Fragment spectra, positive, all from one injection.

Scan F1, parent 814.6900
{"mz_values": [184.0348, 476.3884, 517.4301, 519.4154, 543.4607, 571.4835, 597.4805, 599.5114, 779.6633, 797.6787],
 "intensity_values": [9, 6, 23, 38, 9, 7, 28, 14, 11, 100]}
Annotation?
Best ion formula, uncertain: C51H92NO6+. A better scan would help confirm this. Much of the strong signal is not assigned to this ion. Eluted at 1543 s.

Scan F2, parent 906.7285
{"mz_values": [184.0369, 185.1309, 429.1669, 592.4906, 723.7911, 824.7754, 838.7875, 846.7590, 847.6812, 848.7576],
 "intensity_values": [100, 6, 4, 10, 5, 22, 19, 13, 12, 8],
 "ann": ["C4H11NO5P+", "", "", "", "", "", "", "", "C51H94NO6P+•", ""]}
Best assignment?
Probably PC O-46:5, C54H100NO7P, as [M+H]+. A better scan would help confirm this. Eluted at 1483 s.

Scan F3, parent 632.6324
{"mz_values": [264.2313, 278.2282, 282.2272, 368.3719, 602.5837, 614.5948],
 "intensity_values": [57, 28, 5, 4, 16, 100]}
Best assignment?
Best ion formula, uncertain: C42H82NO2+. A better scan would help confirm this. Eluted at 1511 s.

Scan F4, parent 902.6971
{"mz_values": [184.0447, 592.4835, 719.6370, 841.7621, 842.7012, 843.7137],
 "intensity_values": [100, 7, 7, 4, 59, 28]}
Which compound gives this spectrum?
Best ion formula, uncertain: C54H97NO7P+. A better scan would help confirm this. Eluted at 1422 s.

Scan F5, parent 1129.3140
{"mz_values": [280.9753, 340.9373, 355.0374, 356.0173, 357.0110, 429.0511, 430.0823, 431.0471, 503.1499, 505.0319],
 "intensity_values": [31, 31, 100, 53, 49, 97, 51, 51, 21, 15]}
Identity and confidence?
Reads as siloxane background ion. A better scan would help confirm this. Eluted at 1528 s.

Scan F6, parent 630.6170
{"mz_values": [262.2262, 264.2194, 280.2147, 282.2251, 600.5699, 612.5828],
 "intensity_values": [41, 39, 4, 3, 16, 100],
 "ann": ["", "", "", "", "C40H74NO2+", "C42H76O2+•"]}
Identity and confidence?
A weak lead: Cer 42:2;O2, C42H81NO3, [M+H-H2O]+. A better scan would help confirm this. Eluted at 1473 s.

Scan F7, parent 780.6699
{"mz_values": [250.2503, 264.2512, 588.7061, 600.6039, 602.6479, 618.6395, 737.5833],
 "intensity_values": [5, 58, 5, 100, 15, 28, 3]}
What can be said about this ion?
Composition C47H90NO7+; not identified further. A better scan would help confirm this. Eluted at 1440 s.

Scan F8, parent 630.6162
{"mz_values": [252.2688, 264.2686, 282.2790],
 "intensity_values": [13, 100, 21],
 "ann": ["C17H34N+", "C18H34N+", "C18H36NO+"]}
Annotation?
A weak lead: Cer 42:2;O2, C42H81NO3, [M+H-H2O]+. Eluted at 1464 s.

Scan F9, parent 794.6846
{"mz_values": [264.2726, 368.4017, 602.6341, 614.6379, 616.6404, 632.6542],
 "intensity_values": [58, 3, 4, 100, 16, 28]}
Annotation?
Best ion formula, uncertain: C48H92NO7+. A better scan would help confirm this. Eluted at 1464 s.

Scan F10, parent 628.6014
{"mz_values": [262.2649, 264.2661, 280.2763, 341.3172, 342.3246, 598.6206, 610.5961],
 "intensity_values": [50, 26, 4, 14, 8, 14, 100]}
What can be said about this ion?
Composition C42H78NO2+; not identified further. A better scan would help confirm this. Eluted at 1421 s.

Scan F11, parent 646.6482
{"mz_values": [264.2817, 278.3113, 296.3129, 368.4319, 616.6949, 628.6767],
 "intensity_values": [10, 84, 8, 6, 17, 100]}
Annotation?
Composition C43H84NO2+; not identified further. A better scan would help confirm this. Much of the strong signal is not assigned to this ion. Eluted at 1530 s.

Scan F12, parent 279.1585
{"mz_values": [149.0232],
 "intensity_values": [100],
 "ann": ["C8H5O3+"]}
What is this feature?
Likely formula C16H22O4 ([M+H]+, ion C16H23O4+). Eluted at 1508 s.
Candidates for C16H22O4 [M+H]+, with the chance of each: Dibutyl phthalate, CCCCOC(=O)c1ccccc1C(=O)OCCCC 0.30; Diisobutyl phthalate, CC(C)COC(=O)c1ccccc1C(=O)OCC(C)C 0.11; MEHP, CCCCC(CC)COC(=O)c1ccccc1C(=O)O 0.07; Octyl hydrogen phthalate, CCCCCCCCOC(=O)c1ccccc1C(=O)O 0.05; something else 0.47

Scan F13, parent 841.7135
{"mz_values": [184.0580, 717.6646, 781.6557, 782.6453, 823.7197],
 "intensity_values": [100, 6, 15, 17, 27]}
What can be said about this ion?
Best ion formula, uncertain: C49H98N2O6P+. A better scan would help confirm this. Much of the strong signal is not assigned to this ion. Eluted at 1453 s.

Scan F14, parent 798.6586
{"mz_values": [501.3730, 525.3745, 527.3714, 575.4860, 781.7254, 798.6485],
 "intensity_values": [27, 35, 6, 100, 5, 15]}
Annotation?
Composition C50H88NO6+; not identified further. A better scan would help confirm this. Eluted at 1536 s.

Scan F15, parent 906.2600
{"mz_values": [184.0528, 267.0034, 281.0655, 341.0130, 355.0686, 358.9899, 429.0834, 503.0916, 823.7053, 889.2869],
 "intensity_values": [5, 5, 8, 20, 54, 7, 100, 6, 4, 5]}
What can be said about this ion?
Reads as siloxane background ion. A better scan would help confirm this. Eluted at 1447 s.

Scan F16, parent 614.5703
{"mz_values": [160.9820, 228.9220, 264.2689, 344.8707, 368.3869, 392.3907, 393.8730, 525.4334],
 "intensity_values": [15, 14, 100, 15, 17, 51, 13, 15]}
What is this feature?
Best ion formula, uncertain: C37H76NO5+. A better scan would help confirm this. Eluted at 1454 s.

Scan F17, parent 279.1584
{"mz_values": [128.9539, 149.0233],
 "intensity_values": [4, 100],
 "ann": ["", "C8H5O3+"]}
Best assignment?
Likely formula C16H22O4 ([M+H]+, ion C16H23O4+). A better scan would help confirm this. Eluted at 1532 s.
Candidates for C16H22O4 [M+H]+, with the chance of each: Dibutyl phthalate, CCCCOC(=O)c1ccccc1C(=O)OCCCC 0.29; Octyl hydrogen phthalate, CCCCCCCCOC(=O)c1ccccc1C(=O)O 0.06; Diisobutyl phthalate, CC(C)COC(=O)c1ccccc1C(=O)OCC(C)C 0.04; something else 0.61

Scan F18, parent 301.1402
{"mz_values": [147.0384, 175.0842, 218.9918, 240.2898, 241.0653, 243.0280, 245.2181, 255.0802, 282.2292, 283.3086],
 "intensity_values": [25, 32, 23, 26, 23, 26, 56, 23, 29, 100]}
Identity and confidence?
Best ion formula, uncertain: C16H22NaO4+. A better scan would help confirm this. Much of the strong signal is not assigned to this ion. Eluted at 1535 s.

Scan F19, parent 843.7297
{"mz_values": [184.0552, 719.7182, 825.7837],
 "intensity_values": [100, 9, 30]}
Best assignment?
Best ion formula, uncertain: C49H100N2O6P+. A better scan would help confirm this. Much of the strong signal is not assigned to this ion. Eluted at 1509 s.

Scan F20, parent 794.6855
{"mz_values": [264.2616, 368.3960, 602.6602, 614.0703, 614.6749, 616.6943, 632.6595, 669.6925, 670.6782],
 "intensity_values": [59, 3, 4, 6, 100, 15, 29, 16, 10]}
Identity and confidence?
Best ion formula, uncertain: C48H92NO7+. Eluted at 1474 s.

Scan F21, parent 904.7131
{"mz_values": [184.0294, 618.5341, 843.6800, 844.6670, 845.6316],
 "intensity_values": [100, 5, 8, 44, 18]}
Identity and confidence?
Best ion formula, uncertain: C54H99NO7P+. A better scan would help confirm this. Eluted at 1445 s.

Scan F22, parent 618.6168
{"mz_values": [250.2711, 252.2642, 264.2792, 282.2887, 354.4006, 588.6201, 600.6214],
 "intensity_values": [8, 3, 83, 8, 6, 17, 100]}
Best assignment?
Composition C41H80NO2+; not identified further. A better scan would help confirm this. Much of the strong signal is not assigned to this ion. Eluted at 1492 s.

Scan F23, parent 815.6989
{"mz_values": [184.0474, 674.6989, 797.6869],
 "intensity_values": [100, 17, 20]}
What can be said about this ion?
Best ion formula, uncertain: C47H96N2O6P+. Eluted at 1508 s.

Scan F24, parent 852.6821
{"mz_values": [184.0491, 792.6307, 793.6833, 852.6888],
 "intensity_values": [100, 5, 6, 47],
 "ann": ["", "", "C49H94O5P+", "precursor"]}
Annotation?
Best ion formula, uncertain: C50H95NO7P+. A better scan would help confirm this. Eluted at 1449 s.

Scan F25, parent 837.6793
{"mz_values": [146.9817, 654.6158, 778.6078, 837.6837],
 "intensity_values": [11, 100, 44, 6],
 "ann": ["C2H5NaO4P+", "", "C44H86NNaO6P+", "precursor"]}
Best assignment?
Probably SM 42:1;O2, C47H95N2O6P, as [M+Na]+. Eluted at 1466 s.

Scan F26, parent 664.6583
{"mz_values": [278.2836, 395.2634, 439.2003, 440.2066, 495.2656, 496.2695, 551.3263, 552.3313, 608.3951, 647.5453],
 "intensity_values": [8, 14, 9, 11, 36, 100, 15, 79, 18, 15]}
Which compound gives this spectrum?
Best ion formula, uncertain: C43H86NO3+. Much of the strong signal is not assigned to this ion. Eluted at 1535 s.

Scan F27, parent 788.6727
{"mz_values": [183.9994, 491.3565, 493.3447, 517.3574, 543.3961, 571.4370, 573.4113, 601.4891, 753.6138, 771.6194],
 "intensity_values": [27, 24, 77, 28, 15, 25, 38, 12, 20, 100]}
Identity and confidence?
Composition C49H90NO6+; not identified further. A better scan would help confirm this. Much of the strong signal is not assigned to this ion. Eluted at 1540 s.

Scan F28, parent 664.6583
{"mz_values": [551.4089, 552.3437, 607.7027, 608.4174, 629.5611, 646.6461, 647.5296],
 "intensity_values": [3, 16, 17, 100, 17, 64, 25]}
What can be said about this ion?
Best ion formula, uncertain: C43H86NO3+. Much of the strong signal is not assigned to this ion. Eluted at 1535 s.

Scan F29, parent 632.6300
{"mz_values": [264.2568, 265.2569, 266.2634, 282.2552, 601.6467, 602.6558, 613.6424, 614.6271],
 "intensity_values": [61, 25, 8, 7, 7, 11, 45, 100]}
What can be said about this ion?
Composition C42H82NO2+; not identified further. A better scan would help confirm this. Much of the strong signal is not assigned to this ion. Eluted at 1467 s.

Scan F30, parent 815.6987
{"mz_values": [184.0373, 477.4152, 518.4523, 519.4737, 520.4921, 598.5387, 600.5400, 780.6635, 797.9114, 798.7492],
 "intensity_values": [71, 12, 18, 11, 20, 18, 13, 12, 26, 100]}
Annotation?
Best ion formula, uncertain: C47H96N2O6P+. Eluted at 1538 s.

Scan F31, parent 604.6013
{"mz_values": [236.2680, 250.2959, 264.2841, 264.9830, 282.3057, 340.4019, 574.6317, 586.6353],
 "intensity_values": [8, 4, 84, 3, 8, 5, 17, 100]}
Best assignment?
Reads as inorganic or metal-containing ion. Eluted at 1469 s.

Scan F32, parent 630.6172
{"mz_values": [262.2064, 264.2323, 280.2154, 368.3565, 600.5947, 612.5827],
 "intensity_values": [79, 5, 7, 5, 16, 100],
 "ann": ["", "C17H30NO+", "", "", "", "C42H76O2+•"]}
What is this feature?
Probably Cer 42:2;O2, C42H81NO3, as [M+H-H2O]+. A better scan would help confirm this. Eluted at 1482 s.

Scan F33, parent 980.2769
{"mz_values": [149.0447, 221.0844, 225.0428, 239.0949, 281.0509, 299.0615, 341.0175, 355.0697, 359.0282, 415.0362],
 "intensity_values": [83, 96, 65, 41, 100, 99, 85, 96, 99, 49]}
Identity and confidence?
Small ions: 149.0447 C5H9O5+. Eluted at 1478 s.

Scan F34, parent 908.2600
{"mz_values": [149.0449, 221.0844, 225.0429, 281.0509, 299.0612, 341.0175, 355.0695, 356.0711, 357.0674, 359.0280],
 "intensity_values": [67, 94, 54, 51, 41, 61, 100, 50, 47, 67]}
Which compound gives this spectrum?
Not annotated. Eluted at 1449 s.

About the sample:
Source: Homo sapiens
Mass spectrometer: LTQ Velos ETD
Method: LC-MS/MS lipidomics positive mode
Clinical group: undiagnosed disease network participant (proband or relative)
Material: blood plasma
Data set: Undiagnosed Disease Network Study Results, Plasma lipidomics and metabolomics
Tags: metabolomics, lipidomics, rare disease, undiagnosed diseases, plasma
